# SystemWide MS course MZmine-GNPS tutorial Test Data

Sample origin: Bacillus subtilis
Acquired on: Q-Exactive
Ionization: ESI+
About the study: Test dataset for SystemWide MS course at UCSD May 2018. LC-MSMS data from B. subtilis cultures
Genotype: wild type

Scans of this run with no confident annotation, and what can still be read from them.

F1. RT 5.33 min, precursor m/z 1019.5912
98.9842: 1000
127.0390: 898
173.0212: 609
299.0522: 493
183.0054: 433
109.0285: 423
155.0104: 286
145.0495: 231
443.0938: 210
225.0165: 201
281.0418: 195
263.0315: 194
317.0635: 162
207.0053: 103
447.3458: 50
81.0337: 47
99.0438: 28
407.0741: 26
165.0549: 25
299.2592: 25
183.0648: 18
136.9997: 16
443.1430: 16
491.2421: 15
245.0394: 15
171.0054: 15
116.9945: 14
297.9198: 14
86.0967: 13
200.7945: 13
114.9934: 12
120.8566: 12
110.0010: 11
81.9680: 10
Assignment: Small ions: 145.0495 C6H9O4+, 127.0390 C6H7O3+, 109.0285 C6H5O2+. No confident formula. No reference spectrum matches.

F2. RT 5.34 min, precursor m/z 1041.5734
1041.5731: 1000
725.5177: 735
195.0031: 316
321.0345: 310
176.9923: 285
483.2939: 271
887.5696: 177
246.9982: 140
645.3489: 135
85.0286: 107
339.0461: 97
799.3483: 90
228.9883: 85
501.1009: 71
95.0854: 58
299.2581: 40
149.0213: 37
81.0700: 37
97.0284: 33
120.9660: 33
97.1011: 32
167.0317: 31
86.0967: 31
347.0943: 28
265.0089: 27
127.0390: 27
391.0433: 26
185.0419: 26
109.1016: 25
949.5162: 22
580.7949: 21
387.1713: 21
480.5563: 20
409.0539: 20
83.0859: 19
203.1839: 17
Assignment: Small ions: 95.0854 C7H11+, 85.0286 C4H5O2+. No confident formula. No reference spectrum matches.

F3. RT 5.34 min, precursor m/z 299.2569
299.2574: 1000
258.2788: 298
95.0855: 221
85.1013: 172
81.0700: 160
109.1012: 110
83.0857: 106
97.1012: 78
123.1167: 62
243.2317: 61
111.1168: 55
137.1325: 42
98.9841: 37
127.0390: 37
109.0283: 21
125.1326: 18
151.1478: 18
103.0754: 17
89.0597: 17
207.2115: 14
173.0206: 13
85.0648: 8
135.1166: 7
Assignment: Composition C18H35O3+; not identified further.
Peak formulas, by exact mass: 81.0700 = C6H9+; 83.0857 = C6H11+; 85.1013 = C6H13+; 95.0855 = C7H11+; 97.1012 = C7H13+; 103.0754 = C5H11O2+; 109.1012 = C8H13+; 111.1168 = C8H15+; 123.1167 = C9H15+; 125.1326 = C9H17+; 137.1325 = C10H17+; 151.1478 = C11H19+; 207.2115 = C15H27+; 243.2317 = C15H31O2+; 299.2574 = C18H35O3+ (precursor)

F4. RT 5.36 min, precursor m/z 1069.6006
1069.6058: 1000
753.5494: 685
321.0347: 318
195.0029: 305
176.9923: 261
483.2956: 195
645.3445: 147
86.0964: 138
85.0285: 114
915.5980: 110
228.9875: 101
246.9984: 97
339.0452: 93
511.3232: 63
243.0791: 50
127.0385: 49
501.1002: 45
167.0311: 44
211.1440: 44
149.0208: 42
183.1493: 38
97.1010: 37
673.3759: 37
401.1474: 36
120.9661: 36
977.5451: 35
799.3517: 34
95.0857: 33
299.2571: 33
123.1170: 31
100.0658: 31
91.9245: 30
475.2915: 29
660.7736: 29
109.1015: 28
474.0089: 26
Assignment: Small ions: 97.1010 C7H13+, 86.0964 C5H12N+, 85.0285 C4H5O2+. Often a marker: 86.0964 (leucine or isoleucine immonium); isomers are possible. No confident formula. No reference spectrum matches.

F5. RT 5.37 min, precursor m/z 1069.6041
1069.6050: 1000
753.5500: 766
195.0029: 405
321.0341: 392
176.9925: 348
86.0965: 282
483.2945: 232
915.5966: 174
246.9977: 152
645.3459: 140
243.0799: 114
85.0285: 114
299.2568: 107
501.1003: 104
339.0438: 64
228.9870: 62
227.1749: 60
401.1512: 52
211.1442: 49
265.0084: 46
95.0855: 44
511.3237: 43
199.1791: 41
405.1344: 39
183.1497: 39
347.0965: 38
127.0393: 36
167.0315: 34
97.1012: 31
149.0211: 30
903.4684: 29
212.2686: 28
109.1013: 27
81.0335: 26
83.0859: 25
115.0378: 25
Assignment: Small ions: 95.0855 C7H11+, 86.0965 C5H12N+, 85.0285 C4H5O2+. Often a marker: 86.0965 (leucine or isoleucine immonium); isomers are possible. No confident formula. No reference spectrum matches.

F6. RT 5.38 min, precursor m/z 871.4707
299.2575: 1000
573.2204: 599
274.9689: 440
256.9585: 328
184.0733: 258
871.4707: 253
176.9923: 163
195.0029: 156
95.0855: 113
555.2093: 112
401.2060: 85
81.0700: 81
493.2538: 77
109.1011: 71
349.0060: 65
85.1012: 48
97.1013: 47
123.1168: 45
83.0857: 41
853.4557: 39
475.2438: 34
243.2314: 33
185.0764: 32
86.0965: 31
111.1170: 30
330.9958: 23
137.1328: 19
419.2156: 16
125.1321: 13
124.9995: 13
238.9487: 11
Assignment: Small ions: 109.1011 C8H13+, 95.0855 C7H11+, 81.0700 C6H9+. No confident formula. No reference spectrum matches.

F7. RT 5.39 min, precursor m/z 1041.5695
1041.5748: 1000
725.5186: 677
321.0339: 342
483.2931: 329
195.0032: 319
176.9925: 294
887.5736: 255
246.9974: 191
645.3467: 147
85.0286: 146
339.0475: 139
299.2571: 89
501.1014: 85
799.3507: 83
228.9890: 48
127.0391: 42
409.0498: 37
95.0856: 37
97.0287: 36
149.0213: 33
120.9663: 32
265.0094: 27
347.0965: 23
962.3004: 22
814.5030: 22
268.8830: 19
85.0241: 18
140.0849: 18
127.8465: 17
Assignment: Small ions: 127.0391 C6H7O3+, 97.0287 C5H5O2+, 95.0856 C7H11+, 85.0286 C4H5O2+. No confident formula. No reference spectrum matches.

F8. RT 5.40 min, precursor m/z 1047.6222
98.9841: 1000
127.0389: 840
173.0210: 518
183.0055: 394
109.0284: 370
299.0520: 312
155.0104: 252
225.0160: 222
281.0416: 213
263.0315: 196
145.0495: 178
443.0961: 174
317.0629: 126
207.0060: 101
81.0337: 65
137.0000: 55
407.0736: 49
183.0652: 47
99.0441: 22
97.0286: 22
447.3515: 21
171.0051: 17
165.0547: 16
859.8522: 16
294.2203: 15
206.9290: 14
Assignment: Ion formula probably C50H96O20P+.
Peak formulas, by exact mass: 81.0337 = C5H5O+; 98.9841 = H4O4P+; 109.0284 = C6H5O2+; 127.0389 = C6H7O3+; 137.0000 = C3H6O4P+; 145.0495 = C6H9O4+; 155.0104 = C3H8O5P+; 173.0210 = C3H10O6P+; 183.0055 = C4H8O6P+; 183.0652 = C9H11O4+; 207.0060 = C6H8O6P+; 225.0160 = C6H10O7P+; 263.0315 = C9H12O7P+; 281.0416 = C9H14O8P+; 299.0520 = C9H16O9P+; 317.0629 = C9H18O10P+; 407.0736 = C15H20O11P+

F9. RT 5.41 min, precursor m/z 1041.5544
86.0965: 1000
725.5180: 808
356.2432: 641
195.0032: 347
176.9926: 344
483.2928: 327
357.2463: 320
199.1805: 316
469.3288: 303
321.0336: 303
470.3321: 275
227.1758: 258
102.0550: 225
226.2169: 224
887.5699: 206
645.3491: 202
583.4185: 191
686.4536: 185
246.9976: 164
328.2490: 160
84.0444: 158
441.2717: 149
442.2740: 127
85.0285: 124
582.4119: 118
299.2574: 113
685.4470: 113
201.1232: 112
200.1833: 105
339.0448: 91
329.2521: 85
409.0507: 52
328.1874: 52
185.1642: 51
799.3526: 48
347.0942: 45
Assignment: Small ions: 102.0550 C4H8NO2+, 86.0965 C5H12N+, 85.0285 C4H5O2+, 84.0444 C4H6NO+. Often a marker: 86.0965 (leucine or isoleucine immonium), 84.0444 (glutamate or glutamine fragment); isomers are possible. No confident formula. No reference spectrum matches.

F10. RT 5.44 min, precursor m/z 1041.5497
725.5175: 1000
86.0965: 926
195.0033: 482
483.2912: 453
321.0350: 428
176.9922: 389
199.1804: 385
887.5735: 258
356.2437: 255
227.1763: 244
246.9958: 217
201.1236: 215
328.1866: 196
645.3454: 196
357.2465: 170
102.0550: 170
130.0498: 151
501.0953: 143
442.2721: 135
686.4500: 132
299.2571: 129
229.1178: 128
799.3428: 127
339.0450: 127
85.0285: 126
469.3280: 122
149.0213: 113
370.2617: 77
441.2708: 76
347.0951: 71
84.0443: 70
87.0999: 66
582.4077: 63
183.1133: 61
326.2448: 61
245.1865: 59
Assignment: Small ions: 130.0498 C5H8NO3+, 102.0550 C4H8NO2+, 86.0965 C5H12N+, 85.0285 C4H5O2+, 84.0443 C4H6NO+. Often a marker: 86.0965 (leucine or isoleucine immonium); isomers are possible. No confident formula. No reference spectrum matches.

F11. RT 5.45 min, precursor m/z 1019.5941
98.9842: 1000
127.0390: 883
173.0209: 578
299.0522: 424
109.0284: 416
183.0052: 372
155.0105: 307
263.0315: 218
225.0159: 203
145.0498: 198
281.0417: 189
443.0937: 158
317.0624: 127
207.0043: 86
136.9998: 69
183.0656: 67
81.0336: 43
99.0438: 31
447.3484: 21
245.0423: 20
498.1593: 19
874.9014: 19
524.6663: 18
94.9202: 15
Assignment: Small ions: 145.0498 C6H9O4+, 127.0390 C6H7O3+, 109.0284 C6H5O2+. No confident formula. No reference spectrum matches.

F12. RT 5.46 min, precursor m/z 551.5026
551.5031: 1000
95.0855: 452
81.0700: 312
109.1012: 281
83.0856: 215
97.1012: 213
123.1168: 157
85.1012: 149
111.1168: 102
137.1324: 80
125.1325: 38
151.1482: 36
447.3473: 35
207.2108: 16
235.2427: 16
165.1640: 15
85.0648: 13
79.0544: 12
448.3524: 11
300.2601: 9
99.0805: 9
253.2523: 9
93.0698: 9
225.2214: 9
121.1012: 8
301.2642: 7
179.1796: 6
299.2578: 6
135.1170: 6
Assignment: Ion formula probably C35H67O4+.
Peak formulas, by exact mass: 81.0700 = C6H9+; 83.0856 = C6H11+; 85.1012 = C6H13+; 95.0855 = C7H11+; 97.1012 = C7H13+; 109.1012 = C8H13+; 111.1168 = C8H15+; 123.1168 = C9H15+; 125.1325 = C9H17+; 137.1324 = C10H17+; 151.1482 = C11H19+; 551.5031 = C35H67O4+ (precursor)

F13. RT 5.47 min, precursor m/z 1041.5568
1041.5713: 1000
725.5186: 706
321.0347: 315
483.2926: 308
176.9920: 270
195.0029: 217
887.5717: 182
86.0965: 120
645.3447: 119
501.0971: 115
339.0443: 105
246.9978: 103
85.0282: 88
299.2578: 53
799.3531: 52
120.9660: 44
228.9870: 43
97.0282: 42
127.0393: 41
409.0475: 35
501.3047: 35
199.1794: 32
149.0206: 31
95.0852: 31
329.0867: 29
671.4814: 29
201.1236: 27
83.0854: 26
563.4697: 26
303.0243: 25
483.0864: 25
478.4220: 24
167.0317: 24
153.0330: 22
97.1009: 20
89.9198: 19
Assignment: Small ions: 127.0393 C6H7O3+, 97.0282 C5H5O2+, 86.0965 C5H12N+, 85.0282 C4H5O2+. Often a marker: 86.0965 (leucine or isoleucine immonium); isomers are possible. No confident formula. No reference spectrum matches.

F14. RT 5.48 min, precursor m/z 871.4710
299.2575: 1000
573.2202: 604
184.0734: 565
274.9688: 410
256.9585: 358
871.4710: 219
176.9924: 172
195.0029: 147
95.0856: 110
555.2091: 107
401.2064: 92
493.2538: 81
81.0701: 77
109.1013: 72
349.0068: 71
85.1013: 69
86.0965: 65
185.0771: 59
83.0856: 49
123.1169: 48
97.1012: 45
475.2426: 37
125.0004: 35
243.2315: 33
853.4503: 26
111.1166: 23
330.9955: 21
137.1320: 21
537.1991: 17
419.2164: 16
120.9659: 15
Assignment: Small ions: 109.1013 C8H13+, 95.0856 C7H11+, 86.0965 C5H12N+, 85.1013 C6H13+, 81.0701 C6H9+. No confident formula. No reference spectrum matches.

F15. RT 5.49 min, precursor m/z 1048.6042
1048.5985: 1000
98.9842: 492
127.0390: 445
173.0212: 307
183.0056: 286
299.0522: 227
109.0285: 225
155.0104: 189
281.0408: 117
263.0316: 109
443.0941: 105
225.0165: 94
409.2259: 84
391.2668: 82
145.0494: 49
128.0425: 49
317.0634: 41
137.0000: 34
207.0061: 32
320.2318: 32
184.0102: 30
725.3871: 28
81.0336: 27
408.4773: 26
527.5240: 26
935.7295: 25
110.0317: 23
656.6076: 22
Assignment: Small ions: 145.0494 C6H9O4+, 127.0390 C6H7O3+, 109.0285 C6H5O2+, 81.0336 C5H5O+. No confident formula. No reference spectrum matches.

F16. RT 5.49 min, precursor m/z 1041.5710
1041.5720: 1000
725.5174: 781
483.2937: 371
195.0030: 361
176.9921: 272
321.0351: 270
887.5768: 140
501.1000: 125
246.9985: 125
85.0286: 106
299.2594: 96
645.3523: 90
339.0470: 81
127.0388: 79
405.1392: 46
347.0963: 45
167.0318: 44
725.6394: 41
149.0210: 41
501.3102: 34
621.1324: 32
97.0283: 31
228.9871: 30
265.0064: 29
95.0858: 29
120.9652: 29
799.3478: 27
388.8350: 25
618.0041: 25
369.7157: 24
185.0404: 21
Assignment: Small ions: 127.0388 C6H7O3+, 85.0286 C4H5O2+. No confident formula. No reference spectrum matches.
